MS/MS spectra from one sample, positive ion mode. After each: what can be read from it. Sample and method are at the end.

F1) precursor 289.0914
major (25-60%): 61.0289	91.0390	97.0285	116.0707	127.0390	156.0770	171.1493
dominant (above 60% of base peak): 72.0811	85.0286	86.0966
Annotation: Losses from the precursor: C6H10O5 to 127.0390. Small ions: 156.0770 C6H10N3O2+, 127.0390 C6H7O3+, 116.0707 C5H10NO2+, 97.0285 C5H5O2+, 91.0390 C3H7O3+, 86.0966 C5H12N+, 85.0286 C4H5O2+, 72.0811 C4H10N+. Often a marker: 86.0966 (leucine or isoleucine immonium); isomers are possible. Elutes at 0.2 min.

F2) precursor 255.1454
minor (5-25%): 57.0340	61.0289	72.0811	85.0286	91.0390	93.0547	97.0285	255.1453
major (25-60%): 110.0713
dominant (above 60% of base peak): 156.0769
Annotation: [M+H]+ of C11H18N4O3; probably valylhistidine, CC(C)C(N)C(=O)NC(Cc1cnc[nH]1)C(=O)O or a near isomer. Likely class: Carboxylic acids and derivatives. Estimated probability 0.70. Elutes at 0.3 min.
Structure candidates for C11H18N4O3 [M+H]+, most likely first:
valylhistidine, CC(C)C(N)C(=O)NC(Cc1cnc[nH]1)C(=O)O (70%)
none of these (30%)

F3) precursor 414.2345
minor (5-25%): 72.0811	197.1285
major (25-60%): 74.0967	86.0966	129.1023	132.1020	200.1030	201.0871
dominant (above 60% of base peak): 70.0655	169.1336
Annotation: Likely formula C18H31N5O6 ([M+H]+, ion C18H32N5O6+). Estimated probability 0.87. Elutes at 0.3 min.
Structure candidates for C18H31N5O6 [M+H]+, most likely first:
CC(NC(=O)C(CCC(N)=O)NC(=O)C(NC(=O)C1CCCN1)C(C)C)C(=O)O (in silico) (22%)
none of these (78%)

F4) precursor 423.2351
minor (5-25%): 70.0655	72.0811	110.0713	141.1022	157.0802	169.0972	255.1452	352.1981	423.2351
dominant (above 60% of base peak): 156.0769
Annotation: Likely formula C19H30N6O5 ([M+H]+, ion C19H31N6O5+). Likely class: Polypeptides. Estimated probability 0.86. Elutes at 0.3 min.
Structure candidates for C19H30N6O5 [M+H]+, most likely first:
CC(NC(=O)C1CCCN1)C(=O)NC(C(=O)NC(Cc1cnc[nH]1)C(=O)O)C(C)C (in silico) (13%)
CC(N)C(=O)N1CCCC1C(=O)NC(C(=O)NC(Cc1cnc[nH]1)C(=O)O)C(C)C (in silico) (8%)
none of these (79%)

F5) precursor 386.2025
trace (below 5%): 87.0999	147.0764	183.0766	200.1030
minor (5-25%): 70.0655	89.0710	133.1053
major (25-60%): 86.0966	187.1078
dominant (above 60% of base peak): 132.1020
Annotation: Tentative composition C15H32NO10+. The call may need more than this one scan. Estimated probability 0.70. Elutes at 0.3 min.

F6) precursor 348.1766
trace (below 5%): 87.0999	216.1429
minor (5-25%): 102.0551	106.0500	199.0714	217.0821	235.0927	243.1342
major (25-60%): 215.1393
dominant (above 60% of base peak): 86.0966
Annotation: Main product ions: 243.1342 C11H19N2O4+, 217.0821 C8H13N2O5+, 215.1393 C10H19N2O3+, 86.0966 C5H12N+. Tentatively Ile-Glu-Ser, CCC(C)C(N)C(=O)NC(CCC(=O)O)C(=O)NC(CO)C(=O)O or a related isomer (C14H25N3O7, [M+H]+). Likely class: Polypeptides. Estimated probability 0.57. Elutes at 0.4 min.
Structure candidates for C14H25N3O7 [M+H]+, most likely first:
Ile-Glu-Ser, CCC(C)C(N)C(=O)NC(CCC(=O)O)C(=O)NC(CO)C(=O)O (57%)
Leu-Glu-Ser, CC(C)CC(N)C(=O)NC(CCC(=O)O)C(=O)NC(CO)C(=O)O (5%)
none of these (38%)

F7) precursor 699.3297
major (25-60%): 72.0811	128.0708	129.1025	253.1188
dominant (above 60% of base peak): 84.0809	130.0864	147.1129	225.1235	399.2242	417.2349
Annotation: Small ions: 147.1129 C6H15N2O2+, 130.0864 C6H12NO2+, 129.1025 C6H13N2O+, 128.0708 C6H10NO2+, 84.0809 C5H10N+, 72.0811 C4H10N+. Often a marker: 84.0809 (lysine or pipecolate immonium); isomers are possible. Candidate ion formulas, none certain: C28H51N4O16+ (score 0.30, explains 100%). Elutes at 0.4 min.

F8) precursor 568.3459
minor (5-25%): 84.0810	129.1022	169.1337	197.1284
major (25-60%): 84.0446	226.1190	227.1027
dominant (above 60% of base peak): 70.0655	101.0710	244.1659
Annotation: Small ions: 169.1337 C9H17N2O+, 129.1022 C6H13N2O+, 101.0710 C4H9N2O+, 84.0810 C5H10N+, 84.0446 C4H6NO+, 70.0655 C4H8N+. Often a marker: 84.0810 (lysine or pipecolate immonium), 84.0446 (glutamate or glutamine fragment), 70.0655 (proline immonium); isomers are possible. Elutes at 0.4 min.

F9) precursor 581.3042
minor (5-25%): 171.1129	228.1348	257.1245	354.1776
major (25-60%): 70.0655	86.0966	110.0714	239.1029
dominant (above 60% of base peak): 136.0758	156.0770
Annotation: Main product ions: 156.0770 C6H10N3O2+, 136.0758 C8H10NO+. Tentative composition C25H41N8O8+. Estimated probability 0.58. Elutes at 0.4 min.
Structure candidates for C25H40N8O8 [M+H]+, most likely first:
CC(C)CC(N)C(=O)NC(CC(N)=O)C(=O)N1CCCC1C(=O)NC(C(=O)NC(Cc1cnc[nH]1)C(=O)O)C(C)O (in silico) (11%)
none of these (89%)

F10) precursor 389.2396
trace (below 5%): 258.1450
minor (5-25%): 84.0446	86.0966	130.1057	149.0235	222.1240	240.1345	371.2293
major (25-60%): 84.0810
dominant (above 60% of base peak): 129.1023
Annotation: Likely formula C17H32N4O6 ([M+H]+, ion C17H33N4O6+). Estimated probability 0.95. Elutes at 0.4 min.
Structure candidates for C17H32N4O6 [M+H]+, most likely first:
Lys-Glu-Ile, CCC(C)C(NC(=O)C(CCC(=O)O)NC(=O)C(N)CCCCN)C(=O)O (8%)
Lys-Glu-Leu, CC(C)CC(NC(=O)C(CCC(=O)O)NC(=O)C(N)CCCCN)C(=O)O (8%)
none of these (84%)

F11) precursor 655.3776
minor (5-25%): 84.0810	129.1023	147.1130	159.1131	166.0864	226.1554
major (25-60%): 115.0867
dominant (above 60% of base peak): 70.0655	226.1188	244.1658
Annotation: Small ions: 166.0864 C9H12NO2+, 159.1131 C7H15N2O2+, 147.1130 C6H15N2O2+, 129.1023 C6H13N2O+, 115.0867 C5H11N2O+, 84.0810 C5H10N+, 70.0655 C4H8N+. Often a marker: 84.0810 (lysine or pipecolate immonium), 70.0655 (proline immonium); isomers are possible. Elutes at 0.4 min.

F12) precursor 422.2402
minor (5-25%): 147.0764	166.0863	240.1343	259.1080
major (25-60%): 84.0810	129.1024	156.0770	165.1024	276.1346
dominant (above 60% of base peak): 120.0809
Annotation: Assigned ions: 276.1346 C14H18N3O3+, 156.0770 C6H10N3O2+, 120.0809 C8H10N+, 84.0810 C5H10N+. Likely formula C20H31N5O5 ([M+H]+, ion C20H32N5O5+). Estimated probability 0.81. Elutes at 0.4 min.
Structure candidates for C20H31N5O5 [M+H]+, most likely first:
Phe-Lys-Gln, NCCCCC(NC(=O)C(N)Cc1ccccc1)C(=O)NC(CCC(N)=O)C(=O)O (20%)
phenylalanylglutaminyllysine, NCCCCC(NC(=O)C(CCC(N)=O)NC(=O)C(N)Cc1ccccc1)C(=O)O (20%)
Lys-Phe-Gln, NCCCCC(N)C(=O)NC(Cc1ccccc1)C(=O)NC(CCC(N)=O)C(=O)O (9%)
none of these (51%)

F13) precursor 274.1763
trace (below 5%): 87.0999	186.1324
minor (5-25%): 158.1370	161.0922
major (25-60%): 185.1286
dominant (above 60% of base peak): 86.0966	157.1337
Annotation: Likely formula C12H23N3O4 ([M+H]+, ion C12H24N3O4+). Likely class: Polypeptides. Estimated probability 0.99. Elutes at 0.5 min.
Structure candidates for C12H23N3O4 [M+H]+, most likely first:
Ile-Ala-Ala, CCC(C)C(N)C(=O)NC(C)C(=O)NC(C)C(=O)O (13%)
Leu-Ala-Ala, CC(C)CC(N)C(=O)NC(C)C(=O)NC(C)C(=O)O (7%)
Ala-Ile-Ala, CCC(C)C(NC(=O)C(C)N)C(=O)NC(C)C(=O)O (5%)
Ala-Leu-Ala, CC(C)CC(NC(=O)C(C)N)C(=O)NC(C)C(=O)O (3%)
none of these (72%)

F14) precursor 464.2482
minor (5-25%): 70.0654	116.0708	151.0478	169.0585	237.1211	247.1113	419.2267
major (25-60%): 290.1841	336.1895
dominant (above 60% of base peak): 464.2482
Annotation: Losses from the precursor: CH3NO to 419.2267. Fragment formulas: 336.1895 C15H27N3NaO4+, 290.1841 C14H25N3NaO2+, 237.1211 C10H18N2NaO3+, 116.0708 C5H10NO2+. Tentative composition C20H35N5NaO6+. Estimated probability 0.61. Elutes at 0.5 min.

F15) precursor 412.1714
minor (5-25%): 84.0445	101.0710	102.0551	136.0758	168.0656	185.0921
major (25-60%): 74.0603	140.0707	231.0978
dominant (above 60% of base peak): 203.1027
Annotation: Peaks explained: 231.0978 C9H15N2O5+, 203.1027 C8H15N2O4+, 140.0707 C7H10NO2+. Tentatively Thr-Glu-Tyr, CC(O)C(N)C(=O)NC(CCC(=O)O)C(=O)NC(Cc1ccc(O)cc1)C(=O)O or a related isomer (C18H25N3O8, [M+H]+). Estimated probability 0.52. Elutes at 0.5 min.
Structure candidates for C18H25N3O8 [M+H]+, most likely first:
Thr-Glu-Tyr, CC(O)C(N)C(=O)NC(CCC(=O)O)C(=O)NC(Cc1ccc(O)cc1)C(=O)O (40%)
Glu-Thr-Tyr, CC(O)C(NC(=O)C(N)CCC(=O)O)C(=O)NC(Cc1ccc(O)cc1)C(=O)O (4%)
none of these (56%)

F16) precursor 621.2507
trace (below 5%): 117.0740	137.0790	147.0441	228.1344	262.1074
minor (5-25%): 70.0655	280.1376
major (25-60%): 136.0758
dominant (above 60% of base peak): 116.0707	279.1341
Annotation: Small ions: 136.0758 C8H10NO+, 116.0707 C5H10NO2+, 70.0655 C4H8N+. Often a marker: 136.0758 (tyrosine immonium); isomers are possible. Elutes at 0.5 min.

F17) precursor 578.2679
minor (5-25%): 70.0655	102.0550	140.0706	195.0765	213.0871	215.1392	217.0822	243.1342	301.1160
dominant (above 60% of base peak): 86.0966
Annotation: Small ions: 140.0706 C7H10NO2+, 102.0550 C4H8NO2+, 86.0966 C5H12N+, 70.0655 C4H8N+. Often a marker: 86.0966 (leucine or isoleucine immonium); isomers are possible. Elutes at 0.6 min.

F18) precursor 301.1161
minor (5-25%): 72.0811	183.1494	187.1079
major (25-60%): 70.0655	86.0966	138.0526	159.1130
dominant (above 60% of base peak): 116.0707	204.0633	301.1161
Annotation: Likely formula C14H18N2O4 ([M+Na]+, ion C14H18N2NaO4+). Another ion of the same compound would help confirm this. Estimated probability 0.80. Elutes at 0.6 min.

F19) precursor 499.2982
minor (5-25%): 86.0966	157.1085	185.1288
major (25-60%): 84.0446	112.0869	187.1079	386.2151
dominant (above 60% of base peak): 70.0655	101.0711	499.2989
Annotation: Small ions: 157.1085 C6H13N4O+, 112.0869 C5H10N3+, 101.0711 C4H9N2O+, 86.0966 C5H12N+, 84.0446 C4H6NO+, 70.0655 C4H8N+. Often a marker: 86.0966 (leucine or isoleucine immonium), 84.0446 (glutamate or glutamine fragment), 70.0655 (proline immonium); isomers are possible. Elutes at 0.7 min.

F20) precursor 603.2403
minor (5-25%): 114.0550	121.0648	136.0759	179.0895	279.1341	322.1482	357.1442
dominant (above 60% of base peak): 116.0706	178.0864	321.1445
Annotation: Losses from the precursor: C12H20O10 to 279.1341. Small ions: 136.0759 C8H10NO+, 121.0648 C8H9O+, 116.0706 C5H10NO2+, 114.0550 C5H8NO2+. Often a marker: 136.0759 (tyrosine immonium); isomers are possible. Elutes at 0.8 min.

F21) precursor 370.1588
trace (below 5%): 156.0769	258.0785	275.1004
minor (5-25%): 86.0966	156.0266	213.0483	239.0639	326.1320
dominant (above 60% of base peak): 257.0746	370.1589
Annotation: Tentatively Thr-Asp-Ile, CCC(C)C(NC(=O)C(CC(=O)O)NC(=O)C(N)C(C)O)C(=O)O or a related isomer (C14H25N3O7, [M+Na]+). Likely class: Polypeptides. Another ion of the same compound would help confirm this. Estimated probability 0.52. Elutes at 0.8 min.

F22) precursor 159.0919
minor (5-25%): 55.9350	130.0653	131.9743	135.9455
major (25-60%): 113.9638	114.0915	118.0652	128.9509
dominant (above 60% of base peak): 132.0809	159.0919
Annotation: Losses from the precursor: HCN to 132.0809. Fragment formulas: 132.0809 C9H10N+, 130.0653 C9H8N+, 118.0652 C8H8N+. Tentative composition C10H11N2+. Elutes at 0.9 min.

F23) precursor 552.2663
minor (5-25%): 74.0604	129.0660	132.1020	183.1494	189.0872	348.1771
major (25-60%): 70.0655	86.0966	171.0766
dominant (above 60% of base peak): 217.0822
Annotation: Small ions: 171.0766 C7H11N2O3+, 132.1020 C6H14NO2+, 129.0660 C5H9N2O2+, 86.0966 C5H12N+, 74.0604 C3H8NO+, 70.0655 C4H8N+. Often a marker: 86.0966 (leucine or isoleucine immonium), 70.0655 (proline immonium); isomers are possible. Candidate ion formulas, none certain: C25H38N5O9+ (score 0.12, explains 93%). Elutes at 0.9 min.

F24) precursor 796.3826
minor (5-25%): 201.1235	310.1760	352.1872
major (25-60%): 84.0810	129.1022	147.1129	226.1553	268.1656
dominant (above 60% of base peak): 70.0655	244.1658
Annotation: Small ions: 147.1129 C6H15N2O2+, 129.1022 C6H13N2O+, 84.0810 C5H10N+, 70.0655 C4H8N+. Often a marker: 84.0810 (lysine or pipecolate immonium), 70.0655 (proline immonium); isomers are possible. Elutes at 0.9 min.

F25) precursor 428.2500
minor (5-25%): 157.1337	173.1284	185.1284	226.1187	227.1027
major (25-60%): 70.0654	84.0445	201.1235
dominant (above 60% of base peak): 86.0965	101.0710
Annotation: Small ions: 173.1284 C8H17N2O2+, 157.1337 C8H17N2O+, 101.0710 C4H9N2O+, 86.0965 C5H12N+, 84.0445 C4H6NO+, 70.0654 C4H8N+. Often a marker: 86.0965 (leucine or isoleucine immonium), 84.0445 (glutamate or glutamine fragment), 70.0654 (proline immonium); isomers are possible. Elutes at 0.9 min.

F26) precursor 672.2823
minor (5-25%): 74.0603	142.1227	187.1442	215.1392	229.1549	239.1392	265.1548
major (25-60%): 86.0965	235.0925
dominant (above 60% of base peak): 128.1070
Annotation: Small ions: 142.1227 C8H16NO+, 128.1070 C7H14NO+, 86.0965 C5H12N+, 74.0603 C3H8NO+. Often a marker: 86.0965 (leucine or isoleucine immonium); isomers are possible. Candidate ion formulas, none certain: C26H46N3O17+ (score 0.32, explains 93%). Elutes at 1.0 min.

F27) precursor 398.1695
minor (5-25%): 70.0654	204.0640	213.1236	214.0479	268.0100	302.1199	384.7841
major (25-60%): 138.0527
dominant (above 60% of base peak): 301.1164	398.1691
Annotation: Tentatively Pro-Tyr-Pro, O=C(NC(Cc1ccc(O)cc1)C(=O)N1CCCC1C(=O)O)C1CCCN1 or a related isomer (C19H25N3O5, [M+Na]+). Estimated probability 0.62. Elutes at 1.0 min.
Structure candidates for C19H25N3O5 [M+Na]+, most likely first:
Pro-Tyr-Pro, O=C(NC(Cc1ccc(O)cc1)C(=O)N1CCCC1C(=O)O)C1CCCN1 (62%)
none of these (38%)

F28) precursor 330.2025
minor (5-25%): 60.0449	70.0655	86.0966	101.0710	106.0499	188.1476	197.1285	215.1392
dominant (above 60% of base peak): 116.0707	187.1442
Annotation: Assigned ions: 187.1442 C9H19N2O2+, 116.0707 C5H10NO2+. Likely formula C15H27N3O5 ([M+H]+, ion C15H28N3O5+). Likely class: Carboxylic acids and derivatives. Estimated probability 0.97. Elutes at 1.0 min.
Structure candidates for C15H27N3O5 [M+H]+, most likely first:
Thr-Ile-Pro, CCC(C)C(NC(=O)C(N)C(C)O)C(=O)N1CCCC1C(=O)O (17%)
Thr-Leu-Pro, CC(C)CC(NC(=O)C(N)C(C)O)C(=O)N1CCCC1C(=O)O (9%)
none of these (74%)

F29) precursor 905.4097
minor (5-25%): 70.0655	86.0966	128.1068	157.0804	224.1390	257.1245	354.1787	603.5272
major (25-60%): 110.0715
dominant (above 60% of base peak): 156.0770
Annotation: Small ions: 156.0770 C6H10N3O2+, 128.1068 C7H14NO+, 110.0715 C5H8N3+, 86.0966 C5H12N+, 70.0655 C4H8N+. Often a marker: 110.0715 (histidine immonium), 70.0655 (proline immonium); isomers are possible. Elutes at 1.0 min.

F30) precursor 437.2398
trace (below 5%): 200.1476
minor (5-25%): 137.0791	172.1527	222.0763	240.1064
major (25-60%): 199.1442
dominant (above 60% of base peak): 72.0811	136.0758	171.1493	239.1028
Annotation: Assigned ions: 239.1028 C11H15N2O4+, 136.0758 C8H10NO+, 72.0811 C4H10N+. Likely formula C21H32N4O6 ([M+H]+, ion C21H33N4O6+). Estimated probability 0.87. Elutes at 1.1 min.
Structure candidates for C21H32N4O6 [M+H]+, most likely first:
CC(C)C(N)C(=O)NC(C(=O)NC(Cc1ccc(O)cc1)C(=O)NCC(=O)O)C(C)C (in silico) (9%)
CC(C)C(N)C(=O)NC(C(=O)NCC(=O)NC(Cc1ccc(O)cc1)C(=O)O)C(C)C (in silico) (4%)
none of these (87%)

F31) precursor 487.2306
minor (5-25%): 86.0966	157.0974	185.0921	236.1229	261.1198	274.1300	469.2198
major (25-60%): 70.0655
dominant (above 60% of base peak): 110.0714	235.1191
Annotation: Fragment formulas: 235.1191 C11H15N4O2+, 185.0921 C8H13N2O3+, 157.0974 C7H13N2O2+, 110.0714 C5H8N3+, 86.0966 C5H12N+, 70.0655 C4H8N+. Likely formula C23H30N6O6 ([M+H]+, ion C23H31N6O6+). Estimated probability 0.84. Elutes at 1.1 min.

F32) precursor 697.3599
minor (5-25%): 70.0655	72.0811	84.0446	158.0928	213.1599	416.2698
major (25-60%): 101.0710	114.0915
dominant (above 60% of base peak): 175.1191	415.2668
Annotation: Small ions: 158.0928 C6H12N3O2+, 114.0915 C6H12NO+, 101.0710 C4H9N2O+, 84.0446 C4H6NO+, 72.0811 C4H10N+, 70.0655 C4H8N+. Often a marker: 70.0655 (proline immonium); isomers are possible. Elutes at 1.1 min.

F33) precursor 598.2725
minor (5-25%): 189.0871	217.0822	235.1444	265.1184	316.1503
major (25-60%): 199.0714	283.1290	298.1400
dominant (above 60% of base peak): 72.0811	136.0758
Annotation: Small ions: 136.0758 C8H10NO+, 72.0811 C4H10N+. Often a marker: 136.0758 (tyrosine immonium); isomers are possible. Elutes at 1.1 min.

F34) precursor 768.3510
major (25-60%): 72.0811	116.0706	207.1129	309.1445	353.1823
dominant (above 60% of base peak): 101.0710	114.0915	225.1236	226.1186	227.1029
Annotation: Small ions: 116.0706 C5H10NO2+, 114.0915 C6H12NO+, 101.0710 C4H9N2O+, 72.0811 C4H10N+. Elutes at 1.1 min.

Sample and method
Source: Homo sapiens
Mass spectrometer: Q Exactive
Material: human milk
Tags: Human milk, Breastmilk
